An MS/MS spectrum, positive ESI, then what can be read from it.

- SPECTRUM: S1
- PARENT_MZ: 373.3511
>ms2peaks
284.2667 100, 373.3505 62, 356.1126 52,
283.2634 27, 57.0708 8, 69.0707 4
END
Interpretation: Tentative composition C22H46NO3+. The selected precursor is its M+1 isotope peak. Elutes at 4.7 min.

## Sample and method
Instrument: LTQ Orbitrap
Study design: A library of pure natural compounds isolated from plants by a pharmaceutical company was analysed by LC-MS/MS to build reference spectra. Each run is a different standard; there is no experimental comparison.
Preparation in this study: Pure compounds in plates analysed by LC-MS/MS on an LTQ Orbitrap.
Run type: standard
Material: pure plant-derived natural compounds
Method: LTQ Orbitrap, LC-MS/MS
Project: MSMS-Chooser-[PF076-STDS-01]
Accession: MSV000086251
